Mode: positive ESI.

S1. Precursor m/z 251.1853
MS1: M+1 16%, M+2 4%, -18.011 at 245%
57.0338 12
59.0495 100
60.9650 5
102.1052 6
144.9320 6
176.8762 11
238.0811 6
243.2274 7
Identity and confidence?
[M+H]+ of C12H26O5; best candidate, uncertain: Tetrapropylene glycol, CC(O)COC(C)COC(C)COC(C)CO. Class: Organooxygen compounds. Retention time: 14.0 min. Collision energy 35.
Chance of each structure for C12H26O5 [M+H]+: Tetrapropylene glycol, CC(O)COC(C)COC(C)COC(C)CO (52%); CC(O)COC(C)COCC(C)OCC(C)O (6%); 1-[2-[2-(2-hydroxypropoxy)propoxy]propoxy]propan-2-ol, CC(O)COCC(C)OCC(C)OCC(C)O (5%); CC(O)COCC(C)OC(C)COCC(C)O (5%); 3-[3-[3-(3-hydroxypropoxy)propoxy]propoxy]propan-1-ol, OCCCOCCCOCCCOCCCO (5%); other (27%)
Assigned peaks: m/z 59.0495 C3H7O+ loss of C9H20O4; m/z 57.0338 C3H5O+ loss of C9H22O4

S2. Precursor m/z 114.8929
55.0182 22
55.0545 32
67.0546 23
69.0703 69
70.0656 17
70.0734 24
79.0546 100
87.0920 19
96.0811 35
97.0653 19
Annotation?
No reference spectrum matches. No formula scored well. The spectrum may be mixed. Retention time: 13.9 min. Collision energy 35.

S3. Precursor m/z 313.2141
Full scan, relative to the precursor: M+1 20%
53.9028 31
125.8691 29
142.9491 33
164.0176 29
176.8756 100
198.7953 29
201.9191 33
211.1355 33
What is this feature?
Ion formula C16H34KO3+; adduct and structure open. This ion alone may not settle the call. Some main peaks are unassigned, so the spectrum may be mixed. Retention time: 13.9 min. Collision energy 35.

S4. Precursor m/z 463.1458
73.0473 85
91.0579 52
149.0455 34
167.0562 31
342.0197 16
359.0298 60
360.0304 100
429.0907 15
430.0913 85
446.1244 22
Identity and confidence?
Reads as siloxane background ion. Retention time: 14.0 min. Collision energy 35.

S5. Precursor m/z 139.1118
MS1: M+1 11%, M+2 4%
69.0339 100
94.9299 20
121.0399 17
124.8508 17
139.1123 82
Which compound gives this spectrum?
Ion C9H15O+, likely [M+H]+ of C9H14O; structure open. A better scan would help confirm this. Retention time: 13.9 min. Collision energy 35.
Chance of each structure for C9H14O [M+H]+: Isophorone, CC1=CC(=O)CC(C)(C)C1 (25%); 2-pentylfuran, CCCCCc1ccco1 (8%); other (67%)
Assigned peaks: m/z 139.1123 precursor; m/z 69.0339 C4H5O+ loss of C5H10

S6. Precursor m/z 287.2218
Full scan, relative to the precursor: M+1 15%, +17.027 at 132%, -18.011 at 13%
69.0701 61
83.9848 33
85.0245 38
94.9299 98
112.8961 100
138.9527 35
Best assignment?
Ion formula C16H31O4+; adduct and structure open. A better scan would help confirm this. Some main peaks are unassigned, so the spectrum may be mixed. Retention time: 13.9 min. Collision energy 35.

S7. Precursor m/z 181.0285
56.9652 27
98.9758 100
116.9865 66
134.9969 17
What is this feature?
Reads as inorganic or metal-containing ion. Retention time: 14.0 min. Collision energy 35.

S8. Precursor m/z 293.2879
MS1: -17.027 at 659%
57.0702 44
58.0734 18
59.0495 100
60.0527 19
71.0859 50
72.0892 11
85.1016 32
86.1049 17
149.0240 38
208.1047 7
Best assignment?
Ion C16H38NO3+, likely [M+NH4]+ of C16H34O3; structure open. The selected precursor is its M+1 isotope peak. Retention time: 13.9 min. Collision energy 35.

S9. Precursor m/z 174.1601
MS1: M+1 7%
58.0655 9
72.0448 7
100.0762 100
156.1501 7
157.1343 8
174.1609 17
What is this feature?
[M+H]+ of C8H19N3O; best candidate, uncertain: N-[3-(3-aminopropylamino)propyl]acetamide, CC(=O)NCCCNCCCN. Class: Carboxylic acids and derivatives. Retention time: 14.0 min. Collision energy 35.
Chance of each structure for C8H19N3O [M+H]+: N-[3-(3-aminopropylamino)propyl]acetamide, CC(=O)NCCCNCCCN (52%); other (48%)
Assigned peaks: m/z 174.1609 precursor; m/z 157.1343 C8H17N2O+ loss of NH3; m/z 156.1501 C8H18N3+ loss of H2O; m/z 100.0762 C5H10NO+ loss of C3H10N2; m/z 72.0448 C3H6NO+ loss of C5H14N2; m/z 58.0655 C3H8N+ loss of C5H12N2O

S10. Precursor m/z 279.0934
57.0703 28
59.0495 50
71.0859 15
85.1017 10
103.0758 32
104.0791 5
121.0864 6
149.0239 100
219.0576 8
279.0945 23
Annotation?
Best ion formula, uncertain: C18H16OP+. Some main peaks are unassigned, so the spectrum may be mixed. The spectrum may be mixed. Retention time: 14.0 min. Collision energy 35.

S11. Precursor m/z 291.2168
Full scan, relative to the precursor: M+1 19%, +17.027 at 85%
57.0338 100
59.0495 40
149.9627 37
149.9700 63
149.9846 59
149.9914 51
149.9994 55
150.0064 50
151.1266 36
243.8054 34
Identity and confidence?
Ion formula C15H31O5+; adduct and structure open. A better scan would help confirm this. Some main peaks are unassigned, so the spectrum may be mixed. Retention time: 13.9 min. Collision energy 35.

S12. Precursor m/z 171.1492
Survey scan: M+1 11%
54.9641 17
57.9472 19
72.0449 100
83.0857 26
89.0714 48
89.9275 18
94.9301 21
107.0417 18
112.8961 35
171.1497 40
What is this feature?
Ion C9H19N2O+, likely [M+H]+ of C9H18N2O; structure open. Retention time: 14.0 min. Collision energy 35.
Chance of each structure for C9H18N2O [M+H]+: 3-Cyclohexyl-1,1-dimethylurea, CN(C)C(=O)NC1CCCCC1 (48%); other (52%)
Assigned peaks: m/z 171.1497 precursor; m/z 89.0714 C3H9N2O+ loss of C6H10; m/z 83.0857 C6H11+ loss of C3H8N2O; m/z 72.0449 C3H6NO+ loss of C6H13N

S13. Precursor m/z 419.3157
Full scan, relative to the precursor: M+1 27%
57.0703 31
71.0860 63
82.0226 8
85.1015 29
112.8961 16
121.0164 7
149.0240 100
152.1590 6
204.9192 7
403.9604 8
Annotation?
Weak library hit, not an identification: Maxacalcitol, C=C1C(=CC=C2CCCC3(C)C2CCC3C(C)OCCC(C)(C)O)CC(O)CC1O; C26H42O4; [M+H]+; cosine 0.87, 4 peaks. Ranked ion formulas (unconfirmed): C26H43O4+, score 0.80. Assuming C26H43O4+: main product ions: 149.0240 C8H5O3+, 85.1015 C6H13+, 71.0860 C5H11+, 57.0703 C4H9+. Retention time: 14.0 min. Collision energy 35.

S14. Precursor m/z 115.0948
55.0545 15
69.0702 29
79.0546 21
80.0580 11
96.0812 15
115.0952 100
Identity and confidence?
[M+H]+ of C6H11NO; best candidate, uncertain: Caprolactam, OC1=NCCCCC1. The selected precursor is its M+1 isotope peak. The spectrum may be mixed. Retention time: 14.0 min. Collision energy 35.

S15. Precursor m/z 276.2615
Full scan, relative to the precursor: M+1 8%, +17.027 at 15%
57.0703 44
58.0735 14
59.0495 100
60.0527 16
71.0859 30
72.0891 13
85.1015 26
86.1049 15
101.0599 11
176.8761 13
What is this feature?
Ion C16H35O3+, likely [M+H]+ of C16H34O3; structure open. The selected precursor is its M+1 isotope peak. Retention time: 14.0 min. Collision energy 35.

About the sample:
Source: Vibrio cholerae
Instrument: Thermo Fusion Orbitrap
This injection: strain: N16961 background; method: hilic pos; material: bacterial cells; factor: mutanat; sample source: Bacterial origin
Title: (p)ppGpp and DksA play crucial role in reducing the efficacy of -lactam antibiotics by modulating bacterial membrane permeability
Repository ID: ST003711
